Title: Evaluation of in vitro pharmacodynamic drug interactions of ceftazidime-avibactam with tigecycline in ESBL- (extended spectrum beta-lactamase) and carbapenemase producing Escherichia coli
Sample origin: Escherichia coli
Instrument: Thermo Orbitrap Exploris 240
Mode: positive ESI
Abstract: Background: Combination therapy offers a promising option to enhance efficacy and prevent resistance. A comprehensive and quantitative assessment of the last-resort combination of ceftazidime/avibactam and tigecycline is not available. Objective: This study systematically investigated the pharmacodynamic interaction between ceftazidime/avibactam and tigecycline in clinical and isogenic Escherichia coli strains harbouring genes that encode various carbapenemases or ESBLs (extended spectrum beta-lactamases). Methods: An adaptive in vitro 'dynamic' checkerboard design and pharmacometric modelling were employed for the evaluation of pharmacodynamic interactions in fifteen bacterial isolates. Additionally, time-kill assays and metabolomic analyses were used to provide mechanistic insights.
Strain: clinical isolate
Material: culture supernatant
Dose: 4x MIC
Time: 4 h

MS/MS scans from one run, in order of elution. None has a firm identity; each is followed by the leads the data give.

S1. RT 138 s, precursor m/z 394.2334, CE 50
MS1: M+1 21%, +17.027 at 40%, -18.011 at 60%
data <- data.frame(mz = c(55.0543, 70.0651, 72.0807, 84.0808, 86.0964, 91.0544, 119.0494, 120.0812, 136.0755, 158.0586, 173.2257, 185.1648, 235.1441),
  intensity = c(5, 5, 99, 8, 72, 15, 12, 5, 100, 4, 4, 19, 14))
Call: [M+H]+ of C20H31N3O5; a weak lead is Tyr-Val-Leu, CC(C)CC(NC(=O)C(NC(=O)C(N)Cc1ccc(O)cc1)C(C)C)C(=O)O or something close to it.
Peaks:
55.0543: C4H7+
70.0651: C4H8N+
72.0807: C4H10N+
84.0808: C5H10N+
86.0964: C5H12N+
91.0544: C7H7+
119.0494: C8H7O+
120.0812: C8H10N+
136.0755: C8H10NO+
185.1648: C10H21N2O+
235.1441: C13H19N2O2+
Structure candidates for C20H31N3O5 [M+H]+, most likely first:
Tyr-Val-Leu, CC(C)CC(NC(=O)C(NC(=O)C(N)Cc1ccc(O)cc1)C(C)C)C(=O)O: 25%
Tyr-Val-Ile, CCC(C)C(NC(=O)C(NC(=O)C(N)Cc1ccc(O)cc1)C(C)C)C(=O)O: 7%
something else: 68%

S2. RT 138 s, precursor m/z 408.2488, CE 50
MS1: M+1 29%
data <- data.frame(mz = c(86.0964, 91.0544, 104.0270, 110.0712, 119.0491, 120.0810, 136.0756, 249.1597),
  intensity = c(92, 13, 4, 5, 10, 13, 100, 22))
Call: [M+H]+ of C21H33N3O5; a weak lead is Neurotensin 11-13, CCC(C)C(NC(=O)C(N)Cc1ccc(O)cc1)C(=O)NC(CC(C)C)C(=O)O or something close to it.
Peaks:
86.0964: C5H12N+
91.0544: C7H7+
110.0712: C5H8N3+
119.0491: C8H7O+
120.0810: C8H10N+
136.0756: C8H10NO+
249.1597: C14H21N2O2+
Structure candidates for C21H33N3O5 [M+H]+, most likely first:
Tyr-Leu-Leu, CC(C)CC(NC(=O)C(CC(C)C)NC(=O)C(N)Cc1ccc(O)cc1)C(=O)O: 19%
Neurotensin 11-13, CCC(C)C(NC(=O)C(N)Cc1ccc(O)cc1)C(=O)NC(CC(C)C)C(=O)O: 12%
Tyr-Leu-Ile, CCC(C)C(NC(=O)C(CC(C)C)NC(=O)C(N)Cc1ccc(O)cc1)C(=O)O: 5%
something else: 64%

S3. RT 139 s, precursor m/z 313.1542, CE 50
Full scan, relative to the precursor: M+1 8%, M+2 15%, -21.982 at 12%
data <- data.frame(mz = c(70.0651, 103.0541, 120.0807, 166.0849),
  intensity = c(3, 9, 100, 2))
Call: [M+H]+ of C18H20N2O3; probably Phe-Phe, NC(Cc1ccccc1)C(=O)NC(Cc1ccccc1)C(=O)O or a near isomer. Class: Carboxylic acids and derivatives.
Peaks:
103.0541: C8H7+
120.0807: C8H10N+
Structure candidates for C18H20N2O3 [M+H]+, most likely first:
Phe-Phe, NC(Cc1ccccc1)C(=O)NC(Cc1ccccc1)C(=O)O: 82%
something else: 18%

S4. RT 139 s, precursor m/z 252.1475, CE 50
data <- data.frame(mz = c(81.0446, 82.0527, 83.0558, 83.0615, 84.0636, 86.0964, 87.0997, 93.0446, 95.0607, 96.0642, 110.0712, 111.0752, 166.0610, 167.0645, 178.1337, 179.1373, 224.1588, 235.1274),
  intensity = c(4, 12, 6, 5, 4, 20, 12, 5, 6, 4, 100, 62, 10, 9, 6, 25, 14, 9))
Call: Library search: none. No confident formula. Low-mass fragments fit 110.0712 C5H8N3+, 95.0607 C5H7N2+, 93.0446 C5H5N2+, 86.0964 C5H12N+. Commonly read as 110.0712 (histidine immonium), 86.0964 (leucine or isoleucine immonium), though other structures fit. The spectrum may be mixed.

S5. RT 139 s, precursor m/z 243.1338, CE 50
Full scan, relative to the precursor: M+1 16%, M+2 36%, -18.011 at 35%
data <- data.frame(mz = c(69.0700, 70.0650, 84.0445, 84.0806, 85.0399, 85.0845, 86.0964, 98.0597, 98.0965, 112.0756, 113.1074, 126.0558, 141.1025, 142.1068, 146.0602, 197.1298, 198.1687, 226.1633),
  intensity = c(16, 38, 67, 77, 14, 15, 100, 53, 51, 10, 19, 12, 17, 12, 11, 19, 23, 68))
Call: Ion C11H19N2O4+, likely [M+H]+ of C11H18N2O4; structure open. Class: Carboxylic acids and derivatives.
Peaks:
69.0700: C5H9+
70.0650: C4H8N+
84.0445: C4H6NO+
84.0806: C5H10N+
85.0399: C3H5N2O+
86.0964: C5H12N+
98.0597: C5H8NO+
98.0965: C6H12N+
112.0756: C6H10NO+
113.1074: C6H13N2+
126.0558: C6H8NO2+
141.1025: C7H13N2O+
146.0602: C9H8NO+

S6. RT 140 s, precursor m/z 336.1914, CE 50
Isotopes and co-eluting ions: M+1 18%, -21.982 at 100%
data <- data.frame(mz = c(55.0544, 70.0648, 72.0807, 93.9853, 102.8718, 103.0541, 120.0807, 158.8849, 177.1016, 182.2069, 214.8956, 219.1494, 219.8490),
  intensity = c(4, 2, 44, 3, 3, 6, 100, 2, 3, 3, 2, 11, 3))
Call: Ion C17H26N3O4+, likely [M+H]+ of C17H25N3O4; structure open.
Peaks:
72.0807: C4H10N+
103.0541: C8H7+
120.0807: C8H10N+
219.1494: C13H19N2O+
Structure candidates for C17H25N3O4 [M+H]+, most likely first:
Phe-Val-Ala, CC(NC(=O)C(NC(=O)C(N)Cc1ccccc1)C(C)C)C(=O)O: 30%
Val-Phe-Ala, CC(NC(=O)C(Cc1ccccc1)NC(=O)C(N)C(C)C)C(=O)O: 9%
Val-Ala-Phe, CC(NC(=O)C(N)C(C)C)C(=O)NC(Cc1ccccc1)C(=O)O: 4%
something else: 57%

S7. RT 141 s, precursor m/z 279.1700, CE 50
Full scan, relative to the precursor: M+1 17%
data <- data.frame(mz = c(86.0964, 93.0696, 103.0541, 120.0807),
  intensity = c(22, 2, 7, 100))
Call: [M+H]+ of C15H22N2O3; a weak lead is H-Phe-Leu-OH, CC(C)CC(NC(=O)C(N)Cc1ccccc1)C(=O)O or something close to it.
Peaks:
86.0964: C5H12N+
103.0541: C8H7+
120.0807: C8H10N+

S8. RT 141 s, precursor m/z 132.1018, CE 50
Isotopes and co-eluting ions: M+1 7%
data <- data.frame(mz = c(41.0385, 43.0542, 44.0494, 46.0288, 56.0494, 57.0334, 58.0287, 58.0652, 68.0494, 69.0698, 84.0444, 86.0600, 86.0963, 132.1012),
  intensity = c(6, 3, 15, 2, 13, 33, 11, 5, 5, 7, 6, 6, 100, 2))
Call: [M+H]+ of C6H13NO2; probably Leucine, CC(C)CC(N)C(=O)O or a near isomer. Class: Carboxylic acids and derivatives.
Peaks:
41.0385: C3H5+
44.0494: C2H6N+
56.0494: C3H6N+
57.0334: C3H5O+
58.0287: C2H4NO+
58.0652: C3H8N+
68.0494: C4H6N+
69.0698: C5H9+
84.0444: C4H6NO+
86.0600: C4H8NO+
86.0963: C5H12N+
132.1012: C6H14NO2+ precursor
Structure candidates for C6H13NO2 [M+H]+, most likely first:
Leucine, CC(C)CC(N)C(=O)O: 84%
something else: 16%

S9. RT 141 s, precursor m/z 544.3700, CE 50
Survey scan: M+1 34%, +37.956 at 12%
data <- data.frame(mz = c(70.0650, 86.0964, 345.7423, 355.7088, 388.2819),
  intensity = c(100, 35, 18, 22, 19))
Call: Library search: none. No confident formula. Low-mass fragments fit 86.0964 C5H12N+, 70.0650 C4H8N+. Commonly read as 86.0964 (leucine or isoleucine immonium), 70.0650 (proline immonium), though other structures fit.

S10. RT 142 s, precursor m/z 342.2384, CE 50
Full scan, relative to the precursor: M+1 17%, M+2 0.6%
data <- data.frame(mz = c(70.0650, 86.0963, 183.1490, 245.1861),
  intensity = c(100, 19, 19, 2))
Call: [M+H]+ of C17H31N3O4; a weak lead is diprotin A, CCC(C)C(N)C(=O)N1CCCC1C(=O)NC(C(=O)O)C(C)CC or something close to it. Class: Carboxylic acids and derivatives.
Peaks:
70.0650: C4H8N+
86.0963: C5H12N+
183.1490: C10H19N2O+
Structure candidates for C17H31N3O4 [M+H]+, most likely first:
diprotin A, CCC(C)C(N)C(=O)N1CCCC1C(=O)NC(C(=O)O)C(C)CC: 60%
Ile-Pro-Leu, CCC(C)C(N)C(=O)N1CCCC1C(=O)NC(CC(C)C)C(=O)O: 4%
Leu-Pro-Ile, CCC(C)C(NC(=O)C1CCCN1C(=O)C(N)CC(C)C)C(=O)O: 3%
something else: 33%

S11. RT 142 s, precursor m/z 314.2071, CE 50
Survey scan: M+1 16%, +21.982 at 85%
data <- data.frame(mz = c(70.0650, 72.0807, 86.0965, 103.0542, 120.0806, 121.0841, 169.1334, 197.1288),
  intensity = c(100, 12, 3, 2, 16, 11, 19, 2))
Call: [M+H]+ of C15H27N3O4; a weak lead is Pro-Val-Val, CC(C)C(NC(=O)C(NC(=O)C1CCCN1)C(C)C)C(=O)O or something close to it.
Peaks:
70.0650: C4H8N+
72.0807: C4H10N+
120.0806: C8H10N+
169.1334: C9H17N2O+
Structure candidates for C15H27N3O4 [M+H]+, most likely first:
Pro-Val-Val, CC(C)C(NC(=O)C(NC(=O)C1CCCN1)C(C)C)C(=O)O: 67%
something else: 33%

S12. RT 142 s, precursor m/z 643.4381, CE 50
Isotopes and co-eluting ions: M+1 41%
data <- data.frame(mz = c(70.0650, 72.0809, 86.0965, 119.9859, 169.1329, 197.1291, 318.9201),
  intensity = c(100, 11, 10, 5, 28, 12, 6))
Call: Best ion formula, uncertain: C31H59N6O8+.
Peaks:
70.0650: C4H8N+
72.0809: C4H10N+
86.0965: C5H12N+
169.1329: C9H17N2O+
197.1291: C10H17N2O2+

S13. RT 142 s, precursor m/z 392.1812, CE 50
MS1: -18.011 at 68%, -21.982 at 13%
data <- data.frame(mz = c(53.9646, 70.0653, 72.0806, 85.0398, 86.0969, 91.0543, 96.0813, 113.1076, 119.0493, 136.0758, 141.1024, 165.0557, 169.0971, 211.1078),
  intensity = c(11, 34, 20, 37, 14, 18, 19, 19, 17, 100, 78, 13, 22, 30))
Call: Ion C19H26N3O6+, likely [M+H]+ of C19H25N3O6; structure open.
Peaks:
70.0653: C4H8N+
72.0806: C4H10N+
85.0398: C3H5N2O+
86.0969: C5H12N+
91.0543: C7H7+
96.0813: C6H10N+
113.1076: C6H13N2+
119.0493: C8H7O+
136.0758: C8H10NO+
141.1024: C7H13N2O+
169.0971: C8H13N2O2+
211.1078: C10H15N2O3+

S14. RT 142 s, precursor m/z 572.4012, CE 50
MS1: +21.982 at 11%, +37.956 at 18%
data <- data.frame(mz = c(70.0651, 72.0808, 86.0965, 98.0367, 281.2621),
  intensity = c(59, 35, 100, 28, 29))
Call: Best ion formula, uncertain: C28H54N5O7+. A better scan would help confirm this.
Peaks:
70.0651: C4H8N+
72.0808: C4H10N+
86.0965: C5H12N+

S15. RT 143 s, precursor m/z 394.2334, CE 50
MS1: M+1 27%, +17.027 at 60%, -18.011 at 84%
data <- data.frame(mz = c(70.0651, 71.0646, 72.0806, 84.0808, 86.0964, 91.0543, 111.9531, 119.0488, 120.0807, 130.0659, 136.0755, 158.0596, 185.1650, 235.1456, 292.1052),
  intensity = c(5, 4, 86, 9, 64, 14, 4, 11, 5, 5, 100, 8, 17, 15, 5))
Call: [M+H]+ of C20H31N3O5; a weak lead is Tyr-Val-Leu, CC(C)CC(NC(=O)C(NC(=O)C(N)Cc1ccc(O)cc1)C(C)C)C(=O)O or something close to it.
Peaks:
70.0651: C4H8N+
72.0806: C4H10N+
84.0808: C5H10N+
86.0964: C5H12N+
91.0543: C7H7+
119.0488: C8H7O+
120.0807: C8H10N+
130.0659: C9H8N+
136.0755: C8H10NO+
158.0596: C10H8NO+
185.1650: C10H21N2O+
Structure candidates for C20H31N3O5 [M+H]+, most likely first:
Tyr-Val-Leu, CC(C)CC(NC(=O)C(NC(=O)C(N)Cc1ccc(O)cc1)C(C)C)C(=O)O: 25%
Tyr-Val-Ile, CCC(C)C(NC(=O)C(NC(=O)C(N)Cc1ccc(O)cc1)C(C)C)C(=O)O: 7%
something else: 68%

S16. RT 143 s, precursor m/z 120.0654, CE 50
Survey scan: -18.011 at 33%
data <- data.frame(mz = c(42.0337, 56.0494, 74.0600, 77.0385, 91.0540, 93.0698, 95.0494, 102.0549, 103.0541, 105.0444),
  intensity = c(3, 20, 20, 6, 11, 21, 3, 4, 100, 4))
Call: Composition C4H10NO3+; not identified further.

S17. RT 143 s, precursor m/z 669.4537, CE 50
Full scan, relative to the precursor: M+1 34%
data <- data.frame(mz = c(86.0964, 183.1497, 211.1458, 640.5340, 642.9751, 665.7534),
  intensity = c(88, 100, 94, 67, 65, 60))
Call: Best ion formula, uncertain: C33H61N6O8+. A better scan would help confirm this.

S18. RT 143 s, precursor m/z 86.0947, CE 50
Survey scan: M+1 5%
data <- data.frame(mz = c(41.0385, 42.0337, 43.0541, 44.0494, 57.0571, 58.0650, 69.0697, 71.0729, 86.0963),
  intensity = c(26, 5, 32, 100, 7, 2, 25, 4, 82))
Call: Ion C5H12N+, likely [M+H]+ of C5H11N; structure open.
Peaks:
41.0385: C3H5+
42.0337: C2H4N+
43.0541: C3H7+
44.0494: C2H6N+
69.0697: C5H9+
86.0963: C5H12N+ precursor
Structure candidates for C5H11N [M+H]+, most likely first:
Piperidine, C1CCNCC1: 11%
something else: 89%

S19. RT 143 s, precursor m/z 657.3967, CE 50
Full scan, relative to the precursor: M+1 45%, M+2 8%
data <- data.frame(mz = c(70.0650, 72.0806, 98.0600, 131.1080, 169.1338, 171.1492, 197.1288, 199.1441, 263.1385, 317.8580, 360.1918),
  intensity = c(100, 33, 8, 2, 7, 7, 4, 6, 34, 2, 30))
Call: [M+H]+ of C34H52N6O7; a weak lead is CC(C)C(N)C(=O)NC(C(=O)NC(C(=O)N1CCCC1C(=O)N1CCCC1C(=O)NC(Cc1ccccc1)C(=O)O)C(C)C)C(C)C or something close to it.
Peaks:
70.0650: C4H8N+
72.0806: C4H10N+
98.0600: C5H8NO+
169.1338: C9H17N2O+
171.1492: C9H19N2O+
197.1288: C10H17N2O2+
199.1441: C10H19N2O2+
263.1385: C14H19N2O3+
360.1918: C19H26N3O4+
Structure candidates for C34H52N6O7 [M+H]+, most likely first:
CC(C)C(N)C(=O)NC(C(=O)NC(C(=O)N1CCCC1C(=O)N1CCCC1C(=O)NC(Cc1ccccc1)C(=O)O)C(C)C)C(C)C: 66%
something else: 34%

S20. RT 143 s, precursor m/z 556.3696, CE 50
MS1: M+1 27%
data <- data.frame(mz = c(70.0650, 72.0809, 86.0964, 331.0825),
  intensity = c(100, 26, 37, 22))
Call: Best ion formula, uncertain: C27H50N5O7+. A better scan would help confirm this.
Peaks:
70.0650: C4H8N+
72.0809: C4H10N+
86.0964: C5H12N+

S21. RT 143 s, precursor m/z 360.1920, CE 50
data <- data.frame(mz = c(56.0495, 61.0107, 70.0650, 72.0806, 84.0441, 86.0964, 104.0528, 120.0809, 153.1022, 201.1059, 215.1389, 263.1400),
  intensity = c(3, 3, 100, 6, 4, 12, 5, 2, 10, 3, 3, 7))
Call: [M+H]+ of C19H25N3O4; probably Pro-Pro-Phe, O=C(O)C(Cc1ccccc1)NC(=O)C1CCCN1C(=O)C1CCCN1 or a near isomer. Class: Polypeptides. The spectrum may be mixed.
Peaks:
70.0650: C4H8N+
72.0806: C4H10N+
84.0441: C4H6NO+
86.0964: C5H12N+
153.1022: C8H13N2O+
Structure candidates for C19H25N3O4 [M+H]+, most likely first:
Pro-Pro-Phe, O=C(O)C(Cc1ccccc1)NC(=O)C1CCCN1C(=O)C1CCCN1: 72%
something else: 28%

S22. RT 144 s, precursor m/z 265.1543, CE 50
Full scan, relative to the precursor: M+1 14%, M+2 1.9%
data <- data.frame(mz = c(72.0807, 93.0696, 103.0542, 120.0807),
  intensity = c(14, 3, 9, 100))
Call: [M+H]+ of C14H20N2O3; probably Phenylalanylvaline, CC(C)C(NC(=O)C(N)Cc1ccccc1)C(=O)O or a near isomer. Class: Carboxylic acids and derivatives.
Peaks:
72.0807: C4H10N+
103.0542: C8H7+
120.0807: C8H10N+
Structure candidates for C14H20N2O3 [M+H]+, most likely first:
Phenylalanylvaline, CC(C)C(NC(=O)C(N)Cc1ccccc1)C(=O)O: 79%
something else: 21%

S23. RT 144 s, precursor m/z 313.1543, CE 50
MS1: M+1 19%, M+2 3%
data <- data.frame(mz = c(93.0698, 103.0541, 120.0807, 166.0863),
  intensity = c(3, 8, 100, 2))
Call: [M+H]+ of C18H20N2O3; probably Phe-Phe, NC(Cc1ccccc1)C(=O)NC(Cc1ccccc1)C(=O)O or a near isomer. Class: Carboxylic acids and derivatives.
Peaks:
103.0541: C8H7+
120.0807: C8H10N+
Structure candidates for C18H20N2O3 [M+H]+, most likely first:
Phe-Phe, NC(Cc1ccccc1)C(=O)NC(Cc1ccccc1)C(=O)O: 82%
something else: 18%

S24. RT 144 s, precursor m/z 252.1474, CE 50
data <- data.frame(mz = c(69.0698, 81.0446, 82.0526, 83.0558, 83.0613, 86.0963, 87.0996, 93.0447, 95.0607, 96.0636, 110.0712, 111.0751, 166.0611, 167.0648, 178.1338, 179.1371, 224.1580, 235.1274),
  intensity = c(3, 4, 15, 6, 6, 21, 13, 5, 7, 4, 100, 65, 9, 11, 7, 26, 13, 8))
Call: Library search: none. No confident formula. Low-mass fragments fit 110.0712 C5H8N3+, 95.0607 C5H7N2+, 86.0963 C5H12N+. Commonly read as 110.0712 (histidine immonium), 86.0963 (leucine or isoleucine immonium), though other structures fit. The spectrum may be mixed.

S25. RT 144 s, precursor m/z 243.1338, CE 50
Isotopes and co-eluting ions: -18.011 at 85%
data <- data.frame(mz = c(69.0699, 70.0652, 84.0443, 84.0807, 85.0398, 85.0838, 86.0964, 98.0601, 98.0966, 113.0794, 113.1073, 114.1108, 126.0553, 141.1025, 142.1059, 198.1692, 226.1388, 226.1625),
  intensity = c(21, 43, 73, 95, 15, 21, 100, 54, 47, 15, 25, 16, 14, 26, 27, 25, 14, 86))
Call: Ion C11H19N2O4+, likely [M+H]+ of C11H18N2O4; structure open. Class: Carboxylic acids and derivatives.
Peaks:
69.0699: C5H9+
70.0652: C4H8N+
84.0443: C4H6NO+
84.0807: C5H10N+
85.0398: C3H5N2O+
86.0964: C5H12N+
98.0601: C5H8NO+
98.0966: C6H12N+
113.1073: C6H13N2+
126.0553: C6H8NO2+
141.1025: C7H13N2O+
